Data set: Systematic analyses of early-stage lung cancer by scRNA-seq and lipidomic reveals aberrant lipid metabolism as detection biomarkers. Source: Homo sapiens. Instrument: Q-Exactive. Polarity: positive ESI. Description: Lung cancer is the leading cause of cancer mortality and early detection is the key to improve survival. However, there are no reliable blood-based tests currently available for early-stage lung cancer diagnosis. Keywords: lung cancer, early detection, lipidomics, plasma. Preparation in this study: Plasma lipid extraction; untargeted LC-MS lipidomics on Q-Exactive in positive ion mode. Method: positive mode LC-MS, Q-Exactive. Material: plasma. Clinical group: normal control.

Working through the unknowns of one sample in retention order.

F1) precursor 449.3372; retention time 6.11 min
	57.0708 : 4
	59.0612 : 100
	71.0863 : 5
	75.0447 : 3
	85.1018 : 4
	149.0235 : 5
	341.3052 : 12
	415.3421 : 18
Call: Formula candidates: C26H45N2O4+ 0.67. Top candidate: [M+H]+ of C26H44N2O4. Assuming C26H45N2O4+: fragment formulas: 341.3052 C21H41O3+, 149.0235 C8H5O3+, 71.0863 C5H11+, 59.0612 C2H7N2+.

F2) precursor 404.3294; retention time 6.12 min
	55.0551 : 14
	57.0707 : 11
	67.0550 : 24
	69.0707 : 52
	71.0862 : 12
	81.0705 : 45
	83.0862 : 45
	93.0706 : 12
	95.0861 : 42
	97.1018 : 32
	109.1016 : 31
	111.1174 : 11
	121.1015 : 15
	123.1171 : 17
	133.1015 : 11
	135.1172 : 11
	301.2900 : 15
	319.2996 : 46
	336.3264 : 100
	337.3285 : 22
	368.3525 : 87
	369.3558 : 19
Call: Best ion formula, uncertain: C23H47ClNO2+.
Peak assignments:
368.3525 C23H46NO2+ (HCl lost)
336.3264 C22H42NO+ (CH5ClO lost)
135.1172 C10H15+
133.1015 C10H13+
123.1171 C9H15+
121.1015 C9H13+
111.1174 C8H15+
109.1016 C8H13+
97.1018 C7H13+
95.0861 C7H11+
93.0706 C7H9+
83.0862 C6H11+
81.0705 C6H9+
71.0862 C5H11+
69.0707 C5H9+
67.0550 C5H7+
57.0707 C4H9+
55.0551 C4H7+

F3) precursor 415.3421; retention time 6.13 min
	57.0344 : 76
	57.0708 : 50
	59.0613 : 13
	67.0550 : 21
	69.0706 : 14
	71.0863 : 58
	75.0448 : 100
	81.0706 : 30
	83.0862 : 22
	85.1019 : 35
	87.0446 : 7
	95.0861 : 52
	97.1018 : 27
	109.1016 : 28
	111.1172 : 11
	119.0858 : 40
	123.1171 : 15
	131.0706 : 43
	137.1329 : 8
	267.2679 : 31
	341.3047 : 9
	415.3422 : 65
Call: C24H47O5+; most likely C24H46O5 as [M+H]+. No structure assigned. Likely class: Glycerolipids.
Candidates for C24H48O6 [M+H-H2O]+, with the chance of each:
3-(2,3-Dihydroxypropoxy)-2-hydroxypropyl stearate, CCCCCCCCCCCCCCCCCC(=O)OCC(O)COCC(O)CO (0.11)
[2-(2,3-dihydroxypropoxy)-3-hydroxypropyl] octadecanoate, CCCCCCCCCCCCCCCCCC(=O)OCC(CO)OCC(O)CO (0.03)
other (0.86)
Peak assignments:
415.3422 precursor
341.3047 C21H41O3+ (C3H6O2 lost)
267.2679 C18H35O+
137.1329 C10H17+
131.0706 C6H11O3+
123.1171 C9H15+
119.0858 C9H11+
111.1172 C8H15+
109.1016 C8H13+
97.1018 C7H13+
95.0861 C7H11+
87.0446 C4H7O2+
85.1019 C6H13+
83.0862 C6H11+
81.0706 C6H9+
75.0448 C3H7O2+
71.0863 C5H11+
69.0706 C5H9+
67.0550 C5H7+
57.0708 C4H9+
57.0344 C3H5O+

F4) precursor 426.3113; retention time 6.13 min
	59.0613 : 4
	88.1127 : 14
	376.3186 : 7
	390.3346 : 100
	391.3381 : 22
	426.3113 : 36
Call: Mass differences fit HCl to 390.3346. Small ions: 88.1127 C5H14N+.

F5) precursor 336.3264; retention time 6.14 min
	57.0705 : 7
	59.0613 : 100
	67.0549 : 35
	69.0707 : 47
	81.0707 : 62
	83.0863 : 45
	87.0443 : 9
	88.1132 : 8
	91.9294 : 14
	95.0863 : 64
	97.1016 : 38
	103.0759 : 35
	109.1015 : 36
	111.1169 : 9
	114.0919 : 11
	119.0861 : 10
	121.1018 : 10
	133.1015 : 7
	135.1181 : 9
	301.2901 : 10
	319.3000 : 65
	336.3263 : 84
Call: The ion is C22H42NO+. A better scan would help confirm this.
Peak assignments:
336.3263 precursor
319.3000 C22H39O+ (NH3 lost)
301.2901 C22H37+ (H2O + NH3 lost)
135.1181 C10H15+
133.1015 C10H13+
121.1018 C9H13+
119.0861 C9H11+
114.0919 C6H12NO+
111.1169 C8H15+
109.1015 C8H13+
97.1016 C7H13+
95.0863 C7H11+
88.1132 C5H14N+
83.0863 C6H11+
81.0707 C6H9+
69.0707 C5H9+
67.0549 C5H7+
57.0705 C4H9+

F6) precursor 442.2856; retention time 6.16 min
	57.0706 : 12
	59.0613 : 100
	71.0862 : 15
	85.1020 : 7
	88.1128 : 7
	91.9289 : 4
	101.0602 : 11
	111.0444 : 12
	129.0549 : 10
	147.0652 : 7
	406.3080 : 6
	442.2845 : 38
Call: Small ions: 88.1128 C5H14N+, 85.1020 C6H13+, 71.0862 C5H11+, 59.0613 C2H7N2+, 57.0706 C4H9+.

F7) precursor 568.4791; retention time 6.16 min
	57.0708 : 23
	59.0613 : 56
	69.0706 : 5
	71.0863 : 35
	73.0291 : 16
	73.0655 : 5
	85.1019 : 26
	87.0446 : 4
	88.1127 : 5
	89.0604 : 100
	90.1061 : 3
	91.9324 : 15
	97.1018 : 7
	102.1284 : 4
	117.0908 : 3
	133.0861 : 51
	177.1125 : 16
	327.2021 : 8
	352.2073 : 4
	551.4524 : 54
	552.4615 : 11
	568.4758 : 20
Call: [M+NH4]+ of C30H62O8; a weak lead is CCCCCCCCCCCCCCCCOCCOCCOCCOCCOCCOCCOCCO or something close to it.
Candidates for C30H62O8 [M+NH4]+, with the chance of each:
CCCCCCCCCCCCCCCCOCCOCCOCCOCCOCCOCCOCCO (0.61)
other (0.39)
Peak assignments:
568.4758 precursor
551.4524 C30H63O8+ (NH3 lost)
327.2021 C14H31O8+
97.1018 C7H13+
85.1019 C6H13+
73.0655 C4H9O+
73.0291 C3H5O2+
71.0863 C5H11+
69.0706 C5H9+
57.0708 C4H9+

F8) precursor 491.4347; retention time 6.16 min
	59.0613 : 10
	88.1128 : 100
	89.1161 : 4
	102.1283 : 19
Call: Formula candidates: C34H55N2+ 0.62. Assuming C34H55N2+: fragment formulas: 102.1283 C6H16N+, 88.1128 C5H14N+, 59.0613 C2H7N2+.

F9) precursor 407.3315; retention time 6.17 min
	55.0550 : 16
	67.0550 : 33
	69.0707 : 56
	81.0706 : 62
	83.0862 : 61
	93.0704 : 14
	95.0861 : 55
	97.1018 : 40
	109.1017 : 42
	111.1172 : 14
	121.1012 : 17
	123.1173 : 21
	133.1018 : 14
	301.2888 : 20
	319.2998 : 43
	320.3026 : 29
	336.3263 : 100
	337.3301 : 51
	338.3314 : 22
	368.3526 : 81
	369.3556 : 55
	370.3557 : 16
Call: Small ions: 133.1018 C10H13+, 123.1173 C9H15+, 111.1172 C8H15+, 109.1017 C8H13+, 97.1018 C7H13+, 95.0861 C7H11+, 93.0704 C7H9+, 83.0862 C6H11+, 81.0706 C6H9+, 69.0707 C5H9+, 67.0550 C5H7+, 55.0550 C4H7+.

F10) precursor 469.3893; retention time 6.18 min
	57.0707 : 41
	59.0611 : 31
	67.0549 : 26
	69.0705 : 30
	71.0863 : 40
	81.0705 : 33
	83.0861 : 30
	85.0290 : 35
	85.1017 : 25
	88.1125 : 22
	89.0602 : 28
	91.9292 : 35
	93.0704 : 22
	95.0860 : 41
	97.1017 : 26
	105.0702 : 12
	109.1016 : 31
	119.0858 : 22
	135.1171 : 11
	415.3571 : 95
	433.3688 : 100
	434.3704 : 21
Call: Best ion formula, uncertain: C28H53O5+. A better scan would help confirm this.
Peak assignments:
433.3688 C28H49O3+ (2 H2O lost)
415.3571 C28H47O2+ (3 H2O lost)
135.1171 C10H15+
119.0858 C9H11+
109.1016 C8H13+
105.0702 C8H9+
97.1017 C7H13+
95.0860 C7H11+
93.0704 C7H9+
85.1017 C6H13+
85.0290 C4H5O2+
83.0861 C6H11+
81.0705 C6H9+
71.0863 C5H11+
69.0705 C5H9+
67.0549 C5H7+
57.0707 C4H9+

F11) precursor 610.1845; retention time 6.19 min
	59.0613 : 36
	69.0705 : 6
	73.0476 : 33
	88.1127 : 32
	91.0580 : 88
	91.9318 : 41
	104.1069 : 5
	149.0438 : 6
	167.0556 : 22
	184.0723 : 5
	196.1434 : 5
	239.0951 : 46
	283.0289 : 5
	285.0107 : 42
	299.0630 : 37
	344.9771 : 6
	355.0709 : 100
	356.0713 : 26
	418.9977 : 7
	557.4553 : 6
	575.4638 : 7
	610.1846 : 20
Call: Reads as siloxane background ion.

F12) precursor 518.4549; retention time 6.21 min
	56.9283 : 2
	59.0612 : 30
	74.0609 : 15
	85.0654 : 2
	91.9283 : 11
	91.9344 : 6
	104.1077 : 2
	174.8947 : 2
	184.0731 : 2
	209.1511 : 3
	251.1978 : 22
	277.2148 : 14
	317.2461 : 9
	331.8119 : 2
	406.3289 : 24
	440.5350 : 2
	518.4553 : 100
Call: Small ions: 104.1077 C5H14NO+, 74.0609 C3H8NO+, 59.0612 C2H7N2+.

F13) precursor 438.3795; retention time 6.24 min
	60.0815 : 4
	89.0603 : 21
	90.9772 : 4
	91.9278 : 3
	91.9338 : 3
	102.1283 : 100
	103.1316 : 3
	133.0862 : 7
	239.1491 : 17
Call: Best ion formula, uncertain: C23H52NO6+. Likely class: Organooxygen compounds.
Peak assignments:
239.1491 C10H23O6+

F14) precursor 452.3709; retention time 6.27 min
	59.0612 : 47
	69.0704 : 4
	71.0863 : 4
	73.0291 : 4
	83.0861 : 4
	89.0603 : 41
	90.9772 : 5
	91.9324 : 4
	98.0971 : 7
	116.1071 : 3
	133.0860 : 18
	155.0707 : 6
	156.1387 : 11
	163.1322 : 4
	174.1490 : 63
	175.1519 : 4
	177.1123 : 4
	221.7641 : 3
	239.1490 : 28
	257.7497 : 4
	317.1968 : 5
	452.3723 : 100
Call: C25H51NNaO4+; most likely C25H51NO4 as [M+Na]+. No structure assigned. Another ion of the same compound would help confirm this.
Peak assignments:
452.3723 precursor
174.1490 C9H20NO2+
156.1387 C9H18NO+
155.0707 C8H11O3+
116.1071 C6H14NO+
98.0971 C6H12N+
83.0861 C6H11+
73.0291 C3H5O2+
71.0863 C5H11+
69.0704 C5H9+

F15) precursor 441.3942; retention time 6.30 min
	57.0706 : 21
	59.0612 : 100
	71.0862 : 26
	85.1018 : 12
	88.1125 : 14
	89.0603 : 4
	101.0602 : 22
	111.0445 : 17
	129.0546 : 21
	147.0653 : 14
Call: C27H53O4+; most likely C27H52O4 as [M+H]+. No structure assigned.
Candidates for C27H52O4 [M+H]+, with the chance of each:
CCCCCCCCCCCCCOC(=O)CCCCC(=O)OCCCCCCCC (in silico) (0.14)
other (0.86)
Peak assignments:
147.0653 C6H11O4+
129.0546 C6H9O3+
111.0445 C6H7O2+
101.0602 C5H9O2+
85.1018 C6H13+
71.0862 C5H11+
57.0706 C4H9+

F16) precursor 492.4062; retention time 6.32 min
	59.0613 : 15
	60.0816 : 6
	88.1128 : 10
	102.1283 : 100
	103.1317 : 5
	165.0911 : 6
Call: Best ion formula, uncertain: C30H54NO4+.
Peak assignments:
165.0911 C10H13O2+
102.1283 C6H16N+
88.1128 C5H14N+
60.0816 C3H10N+

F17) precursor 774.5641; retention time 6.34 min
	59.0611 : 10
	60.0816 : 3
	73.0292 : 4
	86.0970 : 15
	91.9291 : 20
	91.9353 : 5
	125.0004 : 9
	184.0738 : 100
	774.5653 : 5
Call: Probably PC 34:2;O, C42H80NO9P, as [M+H]+.
Peak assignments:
774.5653 precursor
125.0004 C2H6O4P+
86.0970 C5H12N+

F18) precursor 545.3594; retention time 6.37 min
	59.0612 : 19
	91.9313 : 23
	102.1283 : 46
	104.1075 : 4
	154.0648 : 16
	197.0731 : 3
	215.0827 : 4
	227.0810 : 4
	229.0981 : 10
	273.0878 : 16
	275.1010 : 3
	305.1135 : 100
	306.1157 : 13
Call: Small ions: 102.1283 C6H16N+, 59.0612 C2H7N2+.

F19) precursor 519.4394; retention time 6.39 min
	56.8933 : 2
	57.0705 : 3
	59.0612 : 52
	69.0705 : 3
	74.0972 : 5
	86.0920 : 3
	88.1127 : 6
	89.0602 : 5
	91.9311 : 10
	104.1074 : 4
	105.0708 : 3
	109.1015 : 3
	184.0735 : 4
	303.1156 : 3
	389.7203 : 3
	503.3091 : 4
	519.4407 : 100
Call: The ion is C31H60NaO4+. Another ion of the same compound would help confirm this.

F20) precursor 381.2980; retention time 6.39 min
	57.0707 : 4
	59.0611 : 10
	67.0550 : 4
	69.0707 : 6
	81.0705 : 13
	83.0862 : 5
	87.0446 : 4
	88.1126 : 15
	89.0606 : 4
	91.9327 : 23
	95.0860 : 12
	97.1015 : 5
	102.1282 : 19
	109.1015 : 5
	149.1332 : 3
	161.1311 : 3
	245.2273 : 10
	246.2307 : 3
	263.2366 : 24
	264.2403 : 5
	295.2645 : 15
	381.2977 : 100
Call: C21H42NaO4+; most likely C21H42O4 as [M+Na]+. No structure assigned. A better scan would help confirm this.
Peak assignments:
381.2977 precursor
245.2273 C18H29+
149.1332 C11H17+
109.1015 C8H13+
97.1015 C7H13+
95.0860 C7H11+
87.0446 C4H7O2+
83.0862 C6H11+
81.0705 C6H9+
69.0707 C5H9+
67.0550 C5H7+
57.0707 C4H9+

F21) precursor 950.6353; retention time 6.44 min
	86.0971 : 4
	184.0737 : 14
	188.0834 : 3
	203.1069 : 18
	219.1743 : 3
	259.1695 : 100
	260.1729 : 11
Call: Best ion formula, uncertain: C56H88NO11+.
Peak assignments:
259.1695 C17H23O2+
203.1069 C13H15O2+

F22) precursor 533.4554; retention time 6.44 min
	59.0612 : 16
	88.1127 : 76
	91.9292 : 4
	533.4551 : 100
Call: The ion is C32H62NaO4+. Another ion of the same compound would help confirm this.
